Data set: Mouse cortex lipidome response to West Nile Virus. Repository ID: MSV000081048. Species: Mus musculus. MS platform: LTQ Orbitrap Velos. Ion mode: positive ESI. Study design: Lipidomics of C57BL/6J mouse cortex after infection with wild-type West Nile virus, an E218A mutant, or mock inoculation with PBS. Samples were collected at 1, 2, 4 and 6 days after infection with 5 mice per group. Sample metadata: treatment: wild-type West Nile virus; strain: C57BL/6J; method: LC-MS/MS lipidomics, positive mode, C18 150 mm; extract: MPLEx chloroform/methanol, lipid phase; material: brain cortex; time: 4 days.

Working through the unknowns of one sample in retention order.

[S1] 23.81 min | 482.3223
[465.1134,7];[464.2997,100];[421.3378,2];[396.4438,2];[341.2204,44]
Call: Tentative composition C23H49NO7P+. Another ion of the same compound would help confirm this. Much of the strong signal is not assigned to this ion.

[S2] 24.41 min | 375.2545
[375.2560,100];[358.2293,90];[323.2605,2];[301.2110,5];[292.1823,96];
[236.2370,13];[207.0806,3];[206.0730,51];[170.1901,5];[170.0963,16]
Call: Neutral losses: NH3 to 358.2293. Low-mass fragments fit 170.0963 C12H12N+. Tentative formulas, best first: C23H36ClN2+ (score 0.44, explains 93%). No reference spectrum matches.

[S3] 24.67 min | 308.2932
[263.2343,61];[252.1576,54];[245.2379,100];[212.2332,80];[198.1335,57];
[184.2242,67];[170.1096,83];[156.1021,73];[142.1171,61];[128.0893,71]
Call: Formula: undetermined. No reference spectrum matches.

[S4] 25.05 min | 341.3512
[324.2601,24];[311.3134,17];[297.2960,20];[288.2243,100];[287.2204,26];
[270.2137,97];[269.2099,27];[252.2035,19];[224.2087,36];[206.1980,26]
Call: Formula: undetermined. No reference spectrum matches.

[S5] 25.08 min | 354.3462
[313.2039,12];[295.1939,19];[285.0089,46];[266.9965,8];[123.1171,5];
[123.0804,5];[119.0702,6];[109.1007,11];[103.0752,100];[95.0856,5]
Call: Low-mass fragments fit 123.1171 C9H15+, 119.0702 C5H11O3+, 109.1007 C8H13+, 103.0752 C5H11O2+, 95.0856 C7H11+. Formula: undetermined. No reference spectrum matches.

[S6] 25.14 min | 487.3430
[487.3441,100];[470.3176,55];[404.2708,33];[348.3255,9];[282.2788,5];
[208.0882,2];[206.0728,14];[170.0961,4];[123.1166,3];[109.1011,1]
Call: Neutral losses: NH3 to 470.3176. Low-mass fragments fit 170.0961 C12H12N+. Tentative formulas, best first: C30H48ClN2O+ (score 0.47, explains 100%). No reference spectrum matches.

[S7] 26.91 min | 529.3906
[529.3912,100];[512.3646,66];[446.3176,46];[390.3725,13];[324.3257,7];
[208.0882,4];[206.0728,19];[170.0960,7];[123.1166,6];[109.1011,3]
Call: Neutral losses: NH3 to 512.3646. Low-mass fragments fit 170.0960 C12H12N+, 123.1166 C9H15+. Formula: undetermined. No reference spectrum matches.

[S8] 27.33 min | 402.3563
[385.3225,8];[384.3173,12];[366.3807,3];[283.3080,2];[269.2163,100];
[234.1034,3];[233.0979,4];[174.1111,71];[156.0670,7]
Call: Ion formula C23H48NO4+; adduct and structure open. This scan alone may not settle the call.

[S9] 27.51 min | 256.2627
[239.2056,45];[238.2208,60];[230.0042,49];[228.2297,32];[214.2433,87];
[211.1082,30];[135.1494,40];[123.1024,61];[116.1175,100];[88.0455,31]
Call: Formula: undetermined. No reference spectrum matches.

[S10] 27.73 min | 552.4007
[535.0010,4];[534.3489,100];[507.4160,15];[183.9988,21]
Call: Ion formula C28H59NO7P+; adduct and structure open. This scan alone may not settle the call. Much of the strong signal is not assigned to this ion.

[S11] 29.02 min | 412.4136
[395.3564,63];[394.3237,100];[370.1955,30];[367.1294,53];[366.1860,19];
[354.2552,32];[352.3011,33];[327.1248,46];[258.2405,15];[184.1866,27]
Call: Tentative composition C26H54NO2+. Much of the strong signal is not assigned to this ion.

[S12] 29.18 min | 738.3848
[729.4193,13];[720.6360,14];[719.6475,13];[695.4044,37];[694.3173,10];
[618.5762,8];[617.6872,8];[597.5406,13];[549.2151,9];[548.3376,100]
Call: Tentative composition C42H57KN3O6+. Another ion of the same compound would help confirm this.

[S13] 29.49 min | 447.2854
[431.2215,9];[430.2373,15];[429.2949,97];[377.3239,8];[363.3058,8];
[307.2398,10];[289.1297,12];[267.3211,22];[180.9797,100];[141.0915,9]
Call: Tentative composition C23H44O6P+. This scan alone may not settle the call. Much of the strong signal is not assigned to this ion.

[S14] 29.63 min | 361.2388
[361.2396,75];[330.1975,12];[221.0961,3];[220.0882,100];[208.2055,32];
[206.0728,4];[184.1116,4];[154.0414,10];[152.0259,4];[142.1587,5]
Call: Neutral losses: CH5N to 330.1975. Tentative formulas, best first: C22H34ClN2+ (score 0.30, explains 100%). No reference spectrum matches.

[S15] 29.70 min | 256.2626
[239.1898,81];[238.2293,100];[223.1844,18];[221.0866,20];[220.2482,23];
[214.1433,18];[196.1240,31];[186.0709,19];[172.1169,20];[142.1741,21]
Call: Tentative composition C16H34NO+.
